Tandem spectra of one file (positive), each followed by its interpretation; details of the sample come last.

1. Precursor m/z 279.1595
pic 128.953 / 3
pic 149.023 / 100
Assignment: C16H23O4+; most likely C16H22O4 as [M+H]+. No structure assigned. Class: Benzene and substituted derivatives. (p = 0.97). Elutes at 2.8 min.
Chance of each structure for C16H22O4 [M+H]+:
- Dibutyl phthalate, CCCCOC(=O)c1ccccc1C(=O)OCCCC 30%
- Diisobutyl phthalate, CC(C)COC(=O)c1ccccc1C(=O)OCC(C)C 11%
- MEHP, CCCCC(CC)COC(=O)c1ccccc1C(=O)O 7%
- Octyl hydrogen phthalate, CCCCCCCCOC(=O)c1ccccc1C(=O)O 5%
- other 47%
Peak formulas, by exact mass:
- 149.023 = C8H5O3+

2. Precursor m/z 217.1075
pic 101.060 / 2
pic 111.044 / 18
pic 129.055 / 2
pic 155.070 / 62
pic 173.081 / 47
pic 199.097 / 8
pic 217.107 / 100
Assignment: Neutral losses: H2O to 199.097. Small ions: 155.070 C8H11O3+, 111.044 C6H7O2+. Elutes at 2.8 min.

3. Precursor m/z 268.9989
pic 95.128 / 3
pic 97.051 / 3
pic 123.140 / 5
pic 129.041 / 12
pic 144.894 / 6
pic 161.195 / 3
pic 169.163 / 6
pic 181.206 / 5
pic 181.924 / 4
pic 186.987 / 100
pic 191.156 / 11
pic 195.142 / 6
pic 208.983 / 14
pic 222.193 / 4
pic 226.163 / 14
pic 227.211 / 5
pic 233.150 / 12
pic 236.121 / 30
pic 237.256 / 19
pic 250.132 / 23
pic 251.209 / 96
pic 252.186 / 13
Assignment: Probably not a sample metabolite as such: salt cluster ion, C6H9O6Na4+. A better scan would help confirm this. (p = 0.92). Elutes at 2.8 min.

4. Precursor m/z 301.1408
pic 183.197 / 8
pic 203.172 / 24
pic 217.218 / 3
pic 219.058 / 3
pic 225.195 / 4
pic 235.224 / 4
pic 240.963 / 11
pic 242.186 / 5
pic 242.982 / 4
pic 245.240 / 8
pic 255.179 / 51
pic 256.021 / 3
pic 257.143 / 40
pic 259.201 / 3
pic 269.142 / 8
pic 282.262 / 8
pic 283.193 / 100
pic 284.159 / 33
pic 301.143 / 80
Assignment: Best ion formula, uncertain: C16H22NaO4+. This ion alone may not settle the call. Elutes at 3.0 min.

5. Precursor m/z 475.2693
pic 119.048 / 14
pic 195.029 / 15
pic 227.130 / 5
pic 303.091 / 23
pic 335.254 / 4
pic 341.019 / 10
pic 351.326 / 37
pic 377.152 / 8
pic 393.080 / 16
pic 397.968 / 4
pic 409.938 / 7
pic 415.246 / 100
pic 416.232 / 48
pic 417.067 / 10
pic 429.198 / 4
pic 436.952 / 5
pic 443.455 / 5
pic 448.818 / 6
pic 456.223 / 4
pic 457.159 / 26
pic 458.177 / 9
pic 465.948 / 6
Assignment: Best ion formula, uncertain: C28H35N4O3+. A better scan would help confirm this. Elutes at 3.7 min.

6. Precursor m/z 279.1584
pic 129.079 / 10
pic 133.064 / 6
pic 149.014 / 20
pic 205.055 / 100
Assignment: Ion formula C16H23O4+; adduct and structure open. A better scan would help confirm this. Some main peaks are unassigned, so the spectrum may be mixed. Elutes at 4.1 min.

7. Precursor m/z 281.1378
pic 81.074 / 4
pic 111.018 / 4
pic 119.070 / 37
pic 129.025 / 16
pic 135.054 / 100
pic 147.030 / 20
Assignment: Ion formula C15H21O5+; adduct and structure open. A better scan would help confirm this. Some main peaks are unassigned, so the spectrum may be mixed. Elutes at 4.1 min.

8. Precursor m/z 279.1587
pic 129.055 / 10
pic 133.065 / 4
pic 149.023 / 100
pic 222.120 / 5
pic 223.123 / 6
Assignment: [M+H]+ of C16H22O4; a weak lead is Dibutyl phthalate, CCCCOC(=O)c1ccccc1C(=O)OCCCC or something close to it. (p = 0.61). Elutes at 4.4 min.
Chance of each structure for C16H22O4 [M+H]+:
- Dibutyl phthalate, CCCCOC(=O)c1ccccc1C(=O)OCCCC 61%
- Diisobutyl phthalate, CC(C)COC(=O)c1ccccc1C(=O)OCC(C)C 4%
- other 35%
Peak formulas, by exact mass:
- 129.055 = C6H9O3+
- 149.023 = C8H5O3+

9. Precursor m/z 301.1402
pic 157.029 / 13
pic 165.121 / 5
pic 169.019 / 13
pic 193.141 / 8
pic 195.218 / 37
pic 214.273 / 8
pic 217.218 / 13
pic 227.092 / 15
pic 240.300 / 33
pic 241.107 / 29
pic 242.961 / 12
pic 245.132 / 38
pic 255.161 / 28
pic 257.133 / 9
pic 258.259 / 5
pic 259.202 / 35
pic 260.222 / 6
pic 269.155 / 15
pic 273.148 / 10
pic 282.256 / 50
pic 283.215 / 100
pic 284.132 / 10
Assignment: Ion formula C16H22NaO4+; adduct and structure open. This ion alone may not settle the call. Elutes at 4.6 min.

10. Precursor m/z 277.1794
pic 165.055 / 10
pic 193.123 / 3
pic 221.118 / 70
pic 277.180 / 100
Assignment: C17H25O3+; most likely C17H24O3 as [M+H]+. No structure assigned. (p = 0.82). Elutes at 4.7 min.
Peak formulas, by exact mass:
- 165.055 = C9H9O3+
- 193.123 = C12H17O2+ (C5H8O lost)
- 221.118 = C13H17O3+ (C4H8 lost)
- 277.180 = C17H25O3+ (precursor)

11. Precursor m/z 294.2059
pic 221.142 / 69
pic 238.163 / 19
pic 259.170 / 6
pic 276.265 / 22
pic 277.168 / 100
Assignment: Ion formula C17H28NO3+; adduct and structure open. A better scan would help confirm this. Elutes at 4.7 min.

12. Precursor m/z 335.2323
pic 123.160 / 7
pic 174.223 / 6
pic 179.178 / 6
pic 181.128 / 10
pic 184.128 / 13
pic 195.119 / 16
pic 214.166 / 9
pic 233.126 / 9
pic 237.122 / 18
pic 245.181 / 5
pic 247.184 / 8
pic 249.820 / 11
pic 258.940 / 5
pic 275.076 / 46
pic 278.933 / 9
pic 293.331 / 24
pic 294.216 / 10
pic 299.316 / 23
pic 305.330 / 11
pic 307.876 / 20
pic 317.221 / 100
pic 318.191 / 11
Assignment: Best ion formula, uncertain: C19H31N2O3+. Some main peaks are unassigned, so the spectrum may be mixed. Elutes at 4.8 min.

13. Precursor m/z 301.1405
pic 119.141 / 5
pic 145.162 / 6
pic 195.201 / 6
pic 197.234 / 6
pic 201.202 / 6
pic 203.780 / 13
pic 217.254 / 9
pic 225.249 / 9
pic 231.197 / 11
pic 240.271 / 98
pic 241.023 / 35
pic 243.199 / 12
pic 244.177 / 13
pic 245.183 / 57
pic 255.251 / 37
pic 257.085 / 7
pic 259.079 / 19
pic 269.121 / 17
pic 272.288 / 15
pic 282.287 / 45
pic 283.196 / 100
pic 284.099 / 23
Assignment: Best ion formula, uncertain: C16H22NaO4+. This ion alone may not settle the call. Elutes at 5.0 min.

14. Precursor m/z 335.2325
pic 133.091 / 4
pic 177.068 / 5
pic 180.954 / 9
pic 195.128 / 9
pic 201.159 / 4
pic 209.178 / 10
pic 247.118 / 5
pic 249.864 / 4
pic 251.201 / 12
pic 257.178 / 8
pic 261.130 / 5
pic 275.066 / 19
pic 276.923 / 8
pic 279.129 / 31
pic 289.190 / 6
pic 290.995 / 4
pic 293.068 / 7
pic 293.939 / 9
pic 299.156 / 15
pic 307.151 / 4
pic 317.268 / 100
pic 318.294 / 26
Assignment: Best ion formula, uncertain: C19H31N2O3+. A better scan would help confirm this. Some main peaks are unassigned, so the spectrum may be mixed. Elutes at 5.2 min.

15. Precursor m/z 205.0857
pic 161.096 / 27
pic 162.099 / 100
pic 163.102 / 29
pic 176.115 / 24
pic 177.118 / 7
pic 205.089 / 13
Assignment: Best ion formula, uncertain: C12H13O3+. A better scan would help confirm this. Elutes at 5.2 min.

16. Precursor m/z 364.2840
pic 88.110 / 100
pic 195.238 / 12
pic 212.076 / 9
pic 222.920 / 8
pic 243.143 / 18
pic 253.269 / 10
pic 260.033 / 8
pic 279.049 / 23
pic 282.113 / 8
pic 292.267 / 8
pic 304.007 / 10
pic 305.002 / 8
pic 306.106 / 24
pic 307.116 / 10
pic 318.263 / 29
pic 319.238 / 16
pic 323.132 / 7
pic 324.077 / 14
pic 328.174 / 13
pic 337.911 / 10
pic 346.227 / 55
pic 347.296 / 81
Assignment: Best ion formula, uncertain: C22H38NO3+. Some main peaks are unassigned, so the spectrum may be mixed. Elutes at 5.2 min.

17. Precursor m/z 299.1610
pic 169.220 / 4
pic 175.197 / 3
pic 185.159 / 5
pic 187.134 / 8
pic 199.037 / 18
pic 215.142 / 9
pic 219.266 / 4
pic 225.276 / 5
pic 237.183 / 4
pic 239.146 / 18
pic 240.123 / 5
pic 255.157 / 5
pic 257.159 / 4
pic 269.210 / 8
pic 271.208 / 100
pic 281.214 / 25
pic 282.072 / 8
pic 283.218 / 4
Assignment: Ion formula C17H24NaO3+; adduct and structure open. This ion alone may not settle the call. Some main peaks are unassigned, so the spectrum may be mixed. Elutes at 5.2 min.

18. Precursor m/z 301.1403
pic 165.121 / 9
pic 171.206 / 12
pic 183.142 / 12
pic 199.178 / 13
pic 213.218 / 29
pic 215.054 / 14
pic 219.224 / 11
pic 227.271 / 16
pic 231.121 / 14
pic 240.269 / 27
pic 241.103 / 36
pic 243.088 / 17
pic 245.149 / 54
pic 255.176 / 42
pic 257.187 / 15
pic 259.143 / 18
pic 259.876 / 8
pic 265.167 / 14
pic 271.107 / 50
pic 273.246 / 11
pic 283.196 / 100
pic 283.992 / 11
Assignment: Ion formula C16H22NaO4+; adduct and structure open. This ion alone may not settle the call. Elutes at 5.3 min.

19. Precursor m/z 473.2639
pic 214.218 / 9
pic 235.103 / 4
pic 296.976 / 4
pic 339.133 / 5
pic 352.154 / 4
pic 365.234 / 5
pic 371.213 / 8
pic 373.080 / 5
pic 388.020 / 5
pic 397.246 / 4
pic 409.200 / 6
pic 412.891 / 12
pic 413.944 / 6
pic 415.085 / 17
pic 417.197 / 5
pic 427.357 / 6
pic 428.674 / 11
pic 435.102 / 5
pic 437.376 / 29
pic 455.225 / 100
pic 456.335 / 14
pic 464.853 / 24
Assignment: Best ion formula, uncertain: C26H37N2O6+. A better scan would help confirm this. Some main peaks are unassigned, so the spectrum may be mixed. Elutes at 5.3 min.

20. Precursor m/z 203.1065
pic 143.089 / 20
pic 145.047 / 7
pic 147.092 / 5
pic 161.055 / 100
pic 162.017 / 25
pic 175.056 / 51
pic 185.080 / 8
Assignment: Best ion formula, uncertain: C13H15O2+. May be an in-source fragment. Some main peaks are unassigned, so the spectrum may be mixed. Elutes at 5.4 min.

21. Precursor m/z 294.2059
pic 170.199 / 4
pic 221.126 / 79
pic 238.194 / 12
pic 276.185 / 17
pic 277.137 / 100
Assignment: Best ion formula, uncertain: C17H28NO3+. A better scan would help confirm this. Some main peaks are unassigned, so the spectrum may be mixed. Elutes at 5.4 min.

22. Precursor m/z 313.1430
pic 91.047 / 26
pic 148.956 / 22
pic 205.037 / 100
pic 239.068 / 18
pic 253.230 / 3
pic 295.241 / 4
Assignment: Best ion formula, uncertain: C19H21O4+. A better scan would help confirm this. Some main peaks are unassigned, so the spectrum may be mixed. Elutes at 5.6 min.

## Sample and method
Species: Homo sapiens
Method: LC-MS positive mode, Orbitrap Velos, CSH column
Extract: modified Folch chloroform/methanol
Material: plasma
Data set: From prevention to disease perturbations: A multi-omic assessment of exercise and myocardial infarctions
